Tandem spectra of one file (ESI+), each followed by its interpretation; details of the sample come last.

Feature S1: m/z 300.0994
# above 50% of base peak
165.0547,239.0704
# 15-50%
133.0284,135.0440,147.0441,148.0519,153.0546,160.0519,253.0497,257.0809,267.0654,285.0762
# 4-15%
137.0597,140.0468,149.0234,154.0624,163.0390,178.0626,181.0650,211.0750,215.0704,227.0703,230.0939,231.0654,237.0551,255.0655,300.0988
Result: Probably not a sample metabolite as such: calcium adduct ion, CaC11H20N2O5+. Retention 9.2 min.

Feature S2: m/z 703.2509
# above 50% of base peak
322.0864
# 15-50%
307.0631 [C9H16NaO10+]
# 4-15%
322.0399,363.1260 [C13H24NaO10+]
Result: Tentatively Burchellin, C=CCC12C=C(OC)C(=O)C=C1OC(c1ccc3c(c1)OCO3)C2C or a related isomer (C20H20O5, [2M+Na]+). This ion alone may not settle the call. Retention 9.2 min.

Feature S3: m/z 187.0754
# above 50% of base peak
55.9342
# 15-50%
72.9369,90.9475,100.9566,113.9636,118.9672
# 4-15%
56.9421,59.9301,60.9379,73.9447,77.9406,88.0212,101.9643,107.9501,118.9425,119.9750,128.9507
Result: Likely inorganic or metal-containing ion. Retention 9.2 min.

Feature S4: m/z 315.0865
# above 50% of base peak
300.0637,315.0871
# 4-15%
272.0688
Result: Likely formula C17H14O6 ([M+H]+, ion C17H15O6+). Retention 9.2 min.

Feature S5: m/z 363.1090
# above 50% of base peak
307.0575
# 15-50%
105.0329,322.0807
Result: Tentative formulas, best first: C19H15N4O4+, score 0.54. Assuming C19H15N4O4+: main product ions: 322.0807 C17H12N3O4+, 105.0329 C7H5O+. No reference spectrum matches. Retention 9.2 min.

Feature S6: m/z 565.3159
# above 50% of base peak
151.0753 [C9H11O2+],165.0547 [C9H9O3+]
# 15-50%
123.0439 [C7H7O2+],137.0596 [C8H9O2+],201.1637 [C15H21+]
# 4-15%
95.0850 [C7H11+],105.0697 [C8H9+],119.0855 [C9H11+],133.0283 [C8H5O2+],159.1163 [C12H15+],161.1319 [C12H17+],177.0548 [C10H9O3+],189.0907 [C12H13O2+],208.1069,219.1740 [C15H23O+],374.7788,514.8161,535.0939
Result: Tentative composition C34H45O7+. Retention 9.3 min.
Ranked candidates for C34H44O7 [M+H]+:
COc1cc(C)c(O)c(CC=C(C)CC(=O)CC2(C)CCCC2(C)C23CC(c4c(O)cc(O)cc4O2)C(C)(C)O3)c1, p=0.29
COc1cc(C)c2c(c1)CCC(C)(CC(=O)CC1(C)CCCC1(C)C13CC(c4c(O)cc(O)cc4O1)C(C)(C)O3)O2, p=0.04
something else, p=0.67

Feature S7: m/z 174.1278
# above 50% of base peak
55.9343,56.9347,132.0807 [C9H10N+ loss of C3H6]
# 15-50%
106.0651 [C7H8N+ loss of C5H8],117.0570 [C8H7N+•],118.0651 [C8H8N+ loss of C4H8],144.0808 [C10H10N+ loss of C2H6],145.0887 [C10H11N+•],159.1044 [C11H13N+•],174.1283 [C12H16N+ precursor]
# 4-15%
57.0697 [C4H9+],60.0213,72.9371,73.9449,81.0695 [C6H9+ loss of C6H7N],82.0650 [C5H8N+ loss of C7H8],90.9475,91.0542 [C7H7+ loss of C5H9N],103.8940,130.0652 [C9H8N+ loss of C3H8],131.0731 [C9H9N+•],149.0187,158.0965 [C11H12N+ loss of CH4]
Result: Likely formula C12H15N ([M+H]+, ion C12H16N+). Retention 9.3 min.
Ranked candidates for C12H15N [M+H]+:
2,2,4-Trimethyl-1,2-dihydroquinoline, CC1=CC(C)(C)Nc2ccccc21, p=0.45
2,2,3-trimethyl-1H-quinoline, CC1=Cc2ccccc2NC1(C)C, p=0.06
something else, p=0.49

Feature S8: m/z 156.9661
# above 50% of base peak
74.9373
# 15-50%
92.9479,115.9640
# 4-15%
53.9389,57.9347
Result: Likely inorganic or metal-containing ion. Retention 9.3 min.

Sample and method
Organism: Piper
Acquired on: Orbitrap ID-X
Study design: Twenty-seven Piper species were profiled by untargeted LC-HRMS to survey their chemistry, especially alkaloids. Leaf extracts were analysed in data-dependent acquisition mode. Each run is a different species.
Preparation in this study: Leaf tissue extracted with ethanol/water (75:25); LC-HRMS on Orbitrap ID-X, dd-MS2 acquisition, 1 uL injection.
Extract: ethanol/water 75:25
Method: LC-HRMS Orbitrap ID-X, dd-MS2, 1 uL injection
Material: leaf
Dataset: Piper Plants LC-HRMS Screening
Tags: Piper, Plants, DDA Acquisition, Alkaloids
